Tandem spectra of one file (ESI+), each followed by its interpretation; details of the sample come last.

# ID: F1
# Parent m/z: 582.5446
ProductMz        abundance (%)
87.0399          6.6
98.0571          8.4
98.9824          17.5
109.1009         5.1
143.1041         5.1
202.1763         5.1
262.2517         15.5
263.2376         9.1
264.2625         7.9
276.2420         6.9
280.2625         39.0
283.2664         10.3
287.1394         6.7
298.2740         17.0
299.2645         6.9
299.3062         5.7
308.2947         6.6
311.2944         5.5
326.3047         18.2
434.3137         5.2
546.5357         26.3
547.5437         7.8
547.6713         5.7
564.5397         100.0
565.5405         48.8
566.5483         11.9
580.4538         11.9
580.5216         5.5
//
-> The ion is C36H72NO4+. Retention time: 9.5 min.

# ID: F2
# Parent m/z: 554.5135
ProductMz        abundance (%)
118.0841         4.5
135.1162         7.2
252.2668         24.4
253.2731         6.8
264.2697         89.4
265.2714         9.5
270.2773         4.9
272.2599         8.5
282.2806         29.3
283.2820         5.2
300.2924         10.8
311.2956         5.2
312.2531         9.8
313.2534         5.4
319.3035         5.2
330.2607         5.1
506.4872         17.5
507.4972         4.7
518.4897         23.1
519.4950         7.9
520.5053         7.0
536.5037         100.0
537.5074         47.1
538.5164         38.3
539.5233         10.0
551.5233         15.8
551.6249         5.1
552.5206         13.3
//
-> The ion is C34H68NO4+. A better scan would help confirm this. Retention time: 9.5 min.

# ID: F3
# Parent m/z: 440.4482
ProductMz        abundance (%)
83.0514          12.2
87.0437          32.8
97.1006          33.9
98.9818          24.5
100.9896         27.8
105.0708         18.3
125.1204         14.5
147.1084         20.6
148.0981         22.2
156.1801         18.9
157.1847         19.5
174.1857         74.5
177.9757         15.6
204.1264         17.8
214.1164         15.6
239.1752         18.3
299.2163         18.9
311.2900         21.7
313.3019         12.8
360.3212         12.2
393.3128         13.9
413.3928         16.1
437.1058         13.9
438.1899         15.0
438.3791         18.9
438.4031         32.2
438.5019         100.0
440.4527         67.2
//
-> By mass alone: 97.1006 C7H13+, 87.0437 C4H7O2+. Retention time: 9.5 min.

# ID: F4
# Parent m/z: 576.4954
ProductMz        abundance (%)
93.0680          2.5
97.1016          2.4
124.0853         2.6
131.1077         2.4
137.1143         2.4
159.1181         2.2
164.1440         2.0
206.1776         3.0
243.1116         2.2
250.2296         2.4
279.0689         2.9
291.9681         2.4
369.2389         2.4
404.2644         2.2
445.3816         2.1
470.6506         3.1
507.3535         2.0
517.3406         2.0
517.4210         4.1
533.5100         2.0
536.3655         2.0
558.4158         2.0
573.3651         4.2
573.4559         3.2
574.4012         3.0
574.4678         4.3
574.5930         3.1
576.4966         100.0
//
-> The ion is C34H67NNaO4+. Another ion of the same compound would help confirm this. Retention time: 9.6 min.

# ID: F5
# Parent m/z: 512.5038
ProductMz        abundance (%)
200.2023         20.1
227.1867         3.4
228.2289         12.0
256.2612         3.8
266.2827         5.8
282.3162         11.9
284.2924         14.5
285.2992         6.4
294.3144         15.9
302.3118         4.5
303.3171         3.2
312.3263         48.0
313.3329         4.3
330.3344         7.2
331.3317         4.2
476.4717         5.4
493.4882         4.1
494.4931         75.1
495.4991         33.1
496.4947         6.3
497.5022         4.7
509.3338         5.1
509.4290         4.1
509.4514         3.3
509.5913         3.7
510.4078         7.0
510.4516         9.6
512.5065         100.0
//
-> Neutral losses: H2O to 494.4931. Formula candidates: C32H66NO3+ (score 0.96, explains 47%). Top candidate: [M+H]+ of C32H65NO3. If C32H66NO3+: main product ions: 494.4931 C32H64NO2+, 330.3344 C20H44NO2+, 312.3263 C20H42NO+, 294.3144 C20H40N+, 266.2827 C18H36N+. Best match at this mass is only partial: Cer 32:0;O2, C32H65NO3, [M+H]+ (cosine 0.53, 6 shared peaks). Retention time: 9.6 min.

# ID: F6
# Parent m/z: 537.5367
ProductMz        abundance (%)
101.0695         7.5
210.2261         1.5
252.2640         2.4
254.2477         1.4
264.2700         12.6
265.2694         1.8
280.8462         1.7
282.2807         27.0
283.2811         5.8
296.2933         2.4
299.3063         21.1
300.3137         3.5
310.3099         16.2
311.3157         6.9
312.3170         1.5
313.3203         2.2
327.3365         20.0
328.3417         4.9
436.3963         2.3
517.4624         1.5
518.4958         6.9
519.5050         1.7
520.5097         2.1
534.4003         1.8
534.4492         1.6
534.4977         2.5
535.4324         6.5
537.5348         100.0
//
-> Ion formula probably C34H69N2O2+. A better scan would help confirm this. Retention time: 9.6 min.

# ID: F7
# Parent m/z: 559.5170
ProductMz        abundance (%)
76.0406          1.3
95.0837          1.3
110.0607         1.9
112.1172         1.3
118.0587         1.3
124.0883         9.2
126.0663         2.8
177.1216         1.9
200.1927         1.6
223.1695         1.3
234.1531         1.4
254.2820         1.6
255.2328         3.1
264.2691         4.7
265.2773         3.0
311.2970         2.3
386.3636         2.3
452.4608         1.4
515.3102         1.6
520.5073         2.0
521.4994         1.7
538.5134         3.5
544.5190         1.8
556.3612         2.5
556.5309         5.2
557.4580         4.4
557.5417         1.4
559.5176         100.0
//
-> The ion is C34H68N2NaO2+. Another ion of the same compound would help confirm this. Retention time: 9.6 min.

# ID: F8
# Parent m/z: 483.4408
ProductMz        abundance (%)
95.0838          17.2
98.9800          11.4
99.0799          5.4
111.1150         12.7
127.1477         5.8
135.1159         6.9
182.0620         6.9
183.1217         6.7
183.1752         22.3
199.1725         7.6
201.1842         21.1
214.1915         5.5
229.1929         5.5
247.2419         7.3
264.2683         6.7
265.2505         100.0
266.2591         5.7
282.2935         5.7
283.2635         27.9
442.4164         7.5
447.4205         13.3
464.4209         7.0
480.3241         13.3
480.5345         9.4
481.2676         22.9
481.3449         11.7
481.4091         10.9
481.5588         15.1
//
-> The ion is C30H59O4+. Retention time: 9.6 min.

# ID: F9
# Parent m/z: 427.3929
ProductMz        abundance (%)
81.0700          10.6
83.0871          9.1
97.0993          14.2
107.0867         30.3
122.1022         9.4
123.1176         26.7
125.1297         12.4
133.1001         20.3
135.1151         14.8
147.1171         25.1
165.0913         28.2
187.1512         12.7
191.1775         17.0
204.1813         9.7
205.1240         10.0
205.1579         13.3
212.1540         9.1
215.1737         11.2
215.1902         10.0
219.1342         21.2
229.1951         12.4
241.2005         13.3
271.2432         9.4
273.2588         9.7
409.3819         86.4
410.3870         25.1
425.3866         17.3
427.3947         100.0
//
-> Neutral losses: H2O to 409.3819. By mass alone: 133.1001 C10H13+, 81.0700 C6H9+. Retention time: 9.6 min.

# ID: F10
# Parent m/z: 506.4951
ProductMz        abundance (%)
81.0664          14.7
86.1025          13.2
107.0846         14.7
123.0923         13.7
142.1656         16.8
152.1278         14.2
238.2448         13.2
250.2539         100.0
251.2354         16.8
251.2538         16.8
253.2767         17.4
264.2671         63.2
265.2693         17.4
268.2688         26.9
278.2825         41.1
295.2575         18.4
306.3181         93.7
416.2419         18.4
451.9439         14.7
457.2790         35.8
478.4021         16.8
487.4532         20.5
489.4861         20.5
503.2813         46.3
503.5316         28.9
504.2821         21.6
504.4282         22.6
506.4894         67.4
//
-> Ion formula probably C33H64NO2+. A better scan would help confirm this. Retention time: 9.7 min.

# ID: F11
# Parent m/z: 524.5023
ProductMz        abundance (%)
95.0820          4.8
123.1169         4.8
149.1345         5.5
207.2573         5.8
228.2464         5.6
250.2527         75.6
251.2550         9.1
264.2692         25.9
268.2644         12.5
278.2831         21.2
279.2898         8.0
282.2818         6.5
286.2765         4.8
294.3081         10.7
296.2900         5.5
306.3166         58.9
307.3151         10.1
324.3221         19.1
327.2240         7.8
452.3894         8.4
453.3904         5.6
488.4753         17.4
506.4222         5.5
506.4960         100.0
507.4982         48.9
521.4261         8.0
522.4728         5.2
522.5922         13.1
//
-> The ion is C33H66NO3+. A better scan would help confirm this. Retention time: 9.7 min.

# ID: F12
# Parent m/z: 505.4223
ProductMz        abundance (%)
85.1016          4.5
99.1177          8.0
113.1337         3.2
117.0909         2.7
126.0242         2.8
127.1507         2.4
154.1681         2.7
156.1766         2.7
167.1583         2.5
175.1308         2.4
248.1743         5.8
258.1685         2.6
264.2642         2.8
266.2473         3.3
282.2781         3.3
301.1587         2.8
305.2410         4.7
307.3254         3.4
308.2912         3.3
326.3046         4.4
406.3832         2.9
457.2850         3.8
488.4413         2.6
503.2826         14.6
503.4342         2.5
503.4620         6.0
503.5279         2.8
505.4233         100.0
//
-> The ion is C30H58NaO4+. Another ion of the same compound would help confirm this. Retention time: 9.7 min.

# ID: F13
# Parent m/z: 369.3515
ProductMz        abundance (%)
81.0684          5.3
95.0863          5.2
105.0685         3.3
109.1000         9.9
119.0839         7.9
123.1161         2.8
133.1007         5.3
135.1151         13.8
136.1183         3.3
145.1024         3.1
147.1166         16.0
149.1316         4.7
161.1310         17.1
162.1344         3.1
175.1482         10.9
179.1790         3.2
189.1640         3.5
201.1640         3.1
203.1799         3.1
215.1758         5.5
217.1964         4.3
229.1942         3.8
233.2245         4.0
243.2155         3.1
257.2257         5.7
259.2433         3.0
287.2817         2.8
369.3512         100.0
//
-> The ion is C27H45+. A better scan would help confirm this. Confidence 0.98. Retention time: 9.7 min.
Peak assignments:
- 109.1000 C8H13+
- 123.1161 C9H15+
- 133.1007 C10H13+
- 147.1166 C11H15+
- 149.1316 C11H17+
- 161.1310 C12H17+
- 175.1482 C13H19+
- 179.1790 C13H23+
- 189.1640 C14H21+
- 201.1640 C15H21+
- 229.1942 C17H25+
- 257.2257 C19H29+
- 369.3512 precursor

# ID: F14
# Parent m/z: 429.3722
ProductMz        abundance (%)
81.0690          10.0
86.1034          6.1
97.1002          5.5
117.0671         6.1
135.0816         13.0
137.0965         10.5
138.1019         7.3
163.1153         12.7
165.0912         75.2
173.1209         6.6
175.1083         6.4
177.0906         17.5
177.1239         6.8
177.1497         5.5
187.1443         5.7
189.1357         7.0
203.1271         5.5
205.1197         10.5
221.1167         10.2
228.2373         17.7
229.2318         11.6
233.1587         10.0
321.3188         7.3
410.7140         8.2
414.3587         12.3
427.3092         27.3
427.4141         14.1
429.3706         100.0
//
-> The ion is C29H49O2+. Retention time: 9.7 min.

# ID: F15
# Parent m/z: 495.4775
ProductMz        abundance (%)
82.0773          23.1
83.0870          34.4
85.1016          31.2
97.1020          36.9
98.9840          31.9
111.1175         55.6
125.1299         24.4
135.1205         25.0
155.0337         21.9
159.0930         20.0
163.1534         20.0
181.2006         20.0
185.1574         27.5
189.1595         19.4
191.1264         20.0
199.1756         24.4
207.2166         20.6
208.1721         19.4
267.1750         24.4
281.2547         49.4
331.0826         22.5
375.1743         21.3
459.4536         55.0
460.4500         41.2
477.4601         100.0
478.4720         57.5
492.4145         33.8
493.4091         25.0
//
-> Ion formula probably C32H63O3+. Retention time: 9.8 min.

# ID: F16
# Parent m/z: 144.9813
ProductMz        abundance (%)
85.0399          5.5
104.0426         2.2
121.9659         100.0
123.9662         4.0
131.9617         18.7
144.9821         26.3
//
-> Reads as inorganic or metal-containing ion. Confidence 0.80. Retention time: 9.8 min.

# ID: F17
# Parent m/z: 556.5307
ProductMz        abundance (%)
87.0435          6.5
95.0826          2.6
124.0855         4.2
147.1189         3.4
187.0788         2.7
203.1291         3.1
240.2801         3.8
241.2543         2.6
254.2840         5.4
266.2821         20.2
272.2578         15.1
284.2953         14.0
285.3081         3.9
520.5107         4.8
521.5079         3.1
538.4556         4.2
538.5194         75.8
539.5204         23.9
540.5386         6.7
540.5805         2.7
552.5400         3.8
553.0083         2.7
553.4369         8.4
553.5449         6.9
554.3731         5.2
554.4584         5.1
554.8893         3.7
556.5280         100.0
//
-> Likely formula C34H69NO4 ([M+H]+, ion C34H70NO4+). Likely class: Sphingolipids. Confidence 0.95. Retention time: 9.9 min.
Peak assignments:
- 87.0435 C4H7O2+
- 254.2840 C17H36N+
- 272.2578 C16H34NO2+
- 538.5194 C34H68NO3+
- 556.5280 precursor

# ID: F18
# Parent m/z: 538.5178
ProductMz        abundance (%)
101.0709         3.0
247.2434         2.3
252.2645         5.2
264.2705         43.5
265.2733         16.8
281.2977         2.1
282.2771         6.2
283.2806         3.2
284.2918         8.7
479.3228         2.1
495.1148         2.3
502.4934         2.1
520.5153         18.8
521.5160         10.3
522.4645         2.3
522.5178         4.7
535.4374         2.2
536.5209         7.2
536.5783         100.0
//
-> The ion is C34H68NO3+. A better scan would help confirm this. Retention time: 9.9 min.

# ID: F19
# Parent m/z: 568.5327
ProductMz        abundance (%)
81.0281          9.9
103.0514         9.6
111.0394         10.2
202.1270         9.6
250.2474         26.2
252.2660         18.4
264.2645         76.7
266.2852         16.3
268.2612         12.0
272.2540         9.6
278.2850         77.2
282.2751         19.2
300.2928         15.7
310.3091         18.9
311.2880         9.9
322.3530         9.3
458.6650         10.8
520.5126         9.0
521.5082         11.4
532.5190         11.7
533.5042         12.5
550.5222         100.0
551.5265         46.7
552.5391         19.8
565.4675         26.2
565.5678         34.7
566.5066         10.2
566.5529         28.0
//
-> Ion formula probably C35H70NO4+. A better scan would help confirm this. Retention time: 9.9 min.

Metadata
Organism or sample type: Homo sapiens
Mass spectrometer: maXis
Study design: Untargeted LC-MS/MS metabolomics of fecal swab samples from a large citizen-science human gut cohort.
Material: feces
Clinical group: unhealthy (not otherwise specified)
Extract: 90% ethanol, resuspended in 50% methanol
Project: AmericanGut3K dataset
Repository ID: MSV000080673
